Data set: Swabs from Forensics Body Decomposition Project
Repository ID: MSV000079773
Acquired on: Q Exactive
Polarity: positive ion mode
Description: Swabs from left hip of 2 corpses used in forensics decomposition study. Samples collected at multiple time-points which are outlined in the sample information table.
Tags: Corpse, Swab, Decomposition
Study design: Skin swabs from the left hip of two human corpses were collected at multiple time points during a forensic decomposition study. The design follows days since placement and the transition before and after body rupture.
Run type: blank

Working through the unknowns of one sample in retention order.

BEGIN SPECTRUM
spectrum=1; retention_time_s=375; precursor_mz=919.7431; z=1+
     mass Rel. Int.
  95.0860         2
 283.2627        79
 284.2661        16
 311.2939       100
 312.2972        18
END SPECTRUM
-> Tentative composition C52H103O12+. Another ion of the same compound would help confirm this. Confidence 0.77.
Peak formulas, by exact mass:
m/z 283.2627 C18H35O2+
m/z 311.2939 C20H39O2+

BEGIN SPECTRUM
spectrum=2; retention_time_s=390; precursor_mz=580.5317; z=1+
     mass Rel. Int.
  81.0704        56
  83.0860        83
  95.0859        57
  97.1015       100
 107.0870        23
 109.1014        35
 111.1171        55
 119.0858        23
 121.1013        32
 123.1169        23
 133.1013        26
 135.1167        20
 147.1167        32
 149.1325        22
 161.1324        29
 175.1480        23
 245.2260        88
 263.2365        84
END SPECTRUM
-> Ion C36H70NO4+, likely [M+NH4]+ of C36H66O4; structure open. Class: Fatty Acyls. Confidence 0.74.
Candidates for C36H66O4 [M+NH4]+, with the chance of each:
Ricinoleic acid-C18:1, CCCCCCCCC=CCCCCCCCC(=O)OC(CC=CCCCCCCCC(=O)O)CCCCCC (0.08)
FAHFA 36:2, CCCCCCCCC=CCCCCCCCC(=O)OC(C=CCCCCCCCC)CCCCCCC(=O)O (0.04)
other (0.88)
Peak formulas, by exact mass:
m/z 81.0704 C6H9+
m/z 83.0860 C6H11+
m/z 95.0859 C7H11+
m/z 97.1015 C7H13+
m/z 107.0870 C8H11+
m/z 109.1014 C8H13+
m/z 111.1171 C8H15+
m/z 119.0858 C9H11+
m/z 121.1013 C9H13+
m/z 123.1169 C9H15+
m/z 133.1013 C10H13+
m/z 135.1167 C10H15+
m/z 147.1167 C11H15+
m/z 149.1325 C11H17+
m/z 161.1324 C12H17+
m/z 175.1480 C13H19+
m/z 245.2260 C18H29+
m/z 263.2365 C18H31O+

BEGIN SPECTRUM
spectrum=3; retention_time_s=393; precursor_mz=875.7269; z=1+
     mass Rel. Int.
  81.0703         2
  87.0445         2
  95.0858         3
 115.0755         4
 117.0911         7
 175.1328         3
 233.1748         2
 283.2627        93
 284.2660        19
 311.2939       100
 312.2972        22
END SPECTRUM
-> [M+H]+ of C50H98O11; a weak lead is CCCCCCCCCCCCCCCCCC(=O)OCCOCCOCCOCCOCCOCCOCCOCCOC(=O)CCCCCCCCCCCCCCC or something close to it. Confidence 0.69.
Candidates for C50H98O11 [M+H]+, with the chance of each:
CCCCCCCCCCCCCCCCCC(=O)OCCOCCOCCOCCOCCOCCOCCOCCOC(=O)CCCCCCCCCCCCCCC (0.69)
other (0.31)
Peak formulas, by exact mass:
m/z 115.0755 C6H11O2+
m/z 117.0911 C6H13O2+
m/z 283.2627 C18H35O2+
m/z 311.2939 C20H39O2+

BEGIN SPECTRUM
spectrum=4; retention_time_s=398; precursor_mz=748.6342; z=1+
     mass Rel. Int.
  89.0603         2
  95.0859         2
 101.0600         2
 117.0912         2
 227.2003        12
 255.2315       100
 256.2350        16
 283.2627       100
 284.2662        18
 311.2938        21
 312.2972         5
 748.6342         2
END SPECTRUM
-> Formula candidates: C46H87NO4P+, score 0.10.

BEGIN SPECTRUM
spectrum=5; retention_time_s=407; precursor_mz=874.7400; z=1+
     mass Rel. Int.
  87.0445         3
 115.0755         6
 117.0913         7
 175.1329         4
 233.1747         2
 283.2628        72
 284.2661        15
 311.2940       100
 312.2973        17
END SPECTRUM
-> Tentative composition C50H100NO10+. Another ion of the same compound would help confirm this. Confidence 0.63.
Peak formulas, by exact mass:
m/z 115.0755 C6H11O2+
m/z 117.0913 C6H13O2+
m/z 283.2628 C18H35O2+
m/z 311.2940 C20H39O2+

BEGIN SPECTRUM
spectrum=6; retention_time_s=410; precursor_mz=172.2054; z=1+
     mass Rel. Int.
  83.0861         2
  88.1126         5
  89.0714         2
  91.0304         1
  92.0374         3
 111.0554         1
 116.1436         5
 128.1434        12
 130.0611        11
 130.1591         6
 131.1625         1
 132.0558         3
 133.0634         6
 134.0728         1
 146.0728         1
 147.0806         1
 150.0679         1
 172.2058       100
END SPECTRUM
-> Losses from the precursor: C3H6 to 130.1591, C4H8 to 116.1436. Fragments with one fitting formula: 130.1591 C8H20N+, 128.1434 C8H18N+, 116.1436 C7H18N+, 88.1126 C5H14N+.

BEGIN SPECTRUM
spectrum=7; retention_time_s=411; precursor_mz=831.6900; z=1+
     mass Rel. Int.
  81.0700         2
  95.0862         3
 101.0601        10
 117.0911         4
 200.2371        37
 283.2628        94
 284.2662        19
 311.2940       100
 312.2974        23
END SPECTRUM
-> Tentative composition C48H95O10+. Another ion of the same compound would help confirm this. Confidence 0.89.
Peak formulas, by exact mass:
m/z 101.0601 C5H9O2+
m/z 117.0911 C6H13O2+
m/z 283.2628 C18H35O2+
m/z 311.2940 C20H39O2+

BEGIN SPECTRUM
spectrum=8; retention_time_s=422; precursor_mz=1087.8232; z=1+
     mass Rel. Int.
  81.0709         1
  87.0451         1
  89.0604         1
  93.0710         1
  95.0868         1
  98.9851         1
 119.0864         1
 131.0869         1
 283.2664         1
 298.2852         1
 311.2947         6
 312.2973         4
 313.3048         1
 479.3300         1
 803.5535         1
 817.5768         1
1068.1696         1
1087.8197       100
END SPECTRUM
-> Fragments with one fitting formula: 131.0869 C10H11+, 119.0864 C9H11+, 95.0868 C7H11+, 93.0710 C7H9+, 89.0604 C4H9O2+, 87.0451 C4H7O2+, 81.0709 C6H9+.

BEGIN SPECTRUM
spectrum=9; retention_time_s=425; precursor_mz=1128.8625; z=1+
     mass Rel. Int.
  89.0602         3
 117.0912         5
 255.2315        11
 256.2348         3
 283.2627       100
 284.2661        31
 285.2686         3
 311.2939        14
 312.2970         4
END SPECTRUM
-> Tentative composition C60H122NO17+. Confidence 0.50.
Candidates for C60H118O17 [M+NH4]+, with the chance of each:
CCCCCCCCCCCCCCCC(=O)OCCOCCOCCOCCOCCOCCOCCOCCOCCOCCOCCOCCOCCOCCOC(=O)CCCCCCCCCCCCCCC (in silico) (0.14)
other (0.86)
Peak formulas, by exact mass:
m/z 117.0912 C6H13O2+
m/z 255.2315 C16H31O2+
m/z 283.2627 C18H35O2+
m/z 311.2939 C20H39O2+

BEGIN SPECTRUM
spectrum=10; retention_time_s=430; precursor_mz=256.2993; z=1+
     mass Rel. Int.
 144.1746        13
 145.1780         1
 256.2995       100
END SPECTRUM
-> Ion formula C17H38N+; adduct and structure open. Class: Organonitrogen compounds. Confidence 1.00.
Peak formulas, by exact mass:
m/z 144.1746 C9H22N+
m/z 256.2995 precursor

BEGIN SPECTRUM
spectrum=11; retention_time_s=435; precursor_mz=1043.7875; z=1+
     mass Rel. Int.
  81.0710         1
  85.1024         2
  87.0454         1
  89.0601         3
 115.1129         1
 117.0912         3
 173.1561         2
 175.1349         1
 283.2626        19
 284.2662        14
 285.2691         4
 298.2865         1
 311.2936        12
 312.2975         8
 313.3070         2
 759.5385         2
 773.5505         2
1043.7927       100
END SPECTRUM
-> Fragments with one fitting formula: 115.1129 C7H15O+, 89.0601 C4H9O2+, 87.0454 C4H7O2+, 85.1024 C6H13+, 81.0710 C6H9+.

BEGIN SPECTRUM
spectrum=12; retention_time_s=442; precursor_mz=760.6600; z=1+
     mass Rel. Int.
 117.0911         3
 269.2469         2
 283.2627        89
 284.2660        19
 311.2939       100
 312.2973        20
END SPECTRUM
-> Likely CCCCCCCCCCCCCCCCCC(=O)OCCOCCOCCOCCOCCOC(=O)CCCCCCCCCCCCCCC or a close isomer (C44H86O8, [M+NH4]+). Class: Glycerolipids. Confidence 0.78.
Candidates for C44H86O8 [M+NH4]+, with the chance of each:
CCCCCCCCCCCCCCCCCC(=O)OCCOCCOCCOCCOCCOC(=O)CCCCCCCCCCCCCCC (0.78)
other (0.22)
Peak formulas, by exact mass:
m/z 283.2627 C18H35O2+
m/z 311.2939 C20H39O2+

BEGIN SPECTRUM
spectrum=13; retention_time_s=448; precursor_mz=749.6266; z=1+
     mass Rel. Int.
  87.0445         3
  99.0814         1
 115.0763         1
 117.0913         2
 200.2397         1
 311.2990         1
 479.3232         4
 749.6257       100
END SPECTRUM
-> Formula candidates: C41H85N2O9+, score 0.17. Fragments with one fitting formula: 99.0814 C6H11O+, 87.0445 C4H7O2+.

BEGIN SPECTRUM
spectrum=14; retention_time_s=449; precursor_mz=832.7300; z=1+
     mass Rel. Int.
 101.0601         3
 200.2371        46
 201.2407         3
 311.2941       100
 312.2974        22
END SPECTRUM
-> Tentative composition C48H98NO9+. Confidence 0.52.
Peak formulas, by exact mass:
m/z 200.2371 C13H30N+
m/z 311.2941 C20H39O2+

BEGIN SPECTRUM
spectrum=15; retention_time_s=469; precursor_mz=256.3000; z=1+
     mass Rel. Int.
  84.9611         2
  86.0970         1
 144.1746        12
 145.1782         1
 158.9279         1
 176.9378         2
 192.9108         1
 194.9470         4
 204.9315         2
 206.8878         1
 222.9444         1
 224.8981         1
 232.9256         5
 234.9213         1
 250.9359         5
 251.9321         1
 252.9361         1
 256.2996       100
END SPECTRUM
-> Tentative composition C17H38N+. This spectrum alone may not be enough to confirm it.

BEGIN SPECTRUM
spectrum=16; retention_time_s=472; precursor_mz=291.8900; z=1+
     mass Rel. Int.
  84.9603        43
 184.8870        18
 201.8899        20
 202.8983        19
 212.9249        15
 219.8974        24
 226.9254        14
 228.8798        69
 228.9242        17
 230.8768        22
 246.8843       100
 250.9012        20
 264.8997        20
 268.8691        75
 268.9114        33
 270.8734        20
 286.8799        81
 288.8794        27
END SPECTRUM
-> Reads as inorganic or metal-containing ion. Confidence 0.80.

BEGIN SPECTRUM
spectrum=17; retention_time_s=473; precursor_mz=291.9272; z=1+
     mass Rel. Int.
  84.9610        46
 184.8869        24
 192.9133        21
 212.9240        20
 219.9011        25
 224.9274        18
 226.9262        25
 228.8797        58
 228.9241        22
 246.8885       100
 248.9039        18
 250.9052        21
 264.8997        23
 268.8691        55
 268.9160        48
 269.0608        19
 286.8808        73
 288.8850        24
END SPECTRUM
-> Reads as inorganic or metal-containing ion. Confidence 0.80.

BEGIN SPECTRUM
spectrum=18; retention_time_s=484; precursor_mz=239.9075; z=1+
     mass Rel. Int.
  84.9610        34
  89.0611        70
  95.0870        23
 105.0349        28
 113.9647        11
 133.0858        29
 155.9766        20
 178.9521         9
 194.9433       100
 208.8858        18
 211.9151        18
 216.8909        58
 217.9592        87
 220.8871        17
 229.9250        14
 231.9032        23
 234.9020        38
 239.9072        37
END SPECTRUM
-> No confident match or formula.

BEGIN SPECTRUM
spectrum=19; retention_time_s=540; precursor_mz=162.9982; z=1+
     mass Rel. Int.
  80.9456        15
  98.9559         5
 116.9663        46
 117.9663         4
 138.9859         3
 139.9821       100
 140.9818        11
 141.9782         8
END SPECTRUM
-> Reads as inorganic or metal-containing ion. Confidence 0.80.

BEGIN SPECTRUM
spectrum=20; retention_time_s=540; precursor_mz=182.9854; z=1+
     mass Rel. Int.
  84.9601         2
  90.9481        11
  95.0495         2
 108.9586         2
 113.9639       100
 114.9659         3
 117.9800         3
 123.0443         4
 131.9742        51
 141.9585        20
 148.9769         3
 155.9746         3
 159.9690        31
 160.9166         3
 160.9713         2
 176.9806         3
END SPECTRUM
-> Reads as inorganic or metal-containing ion. Confidence 0.80.
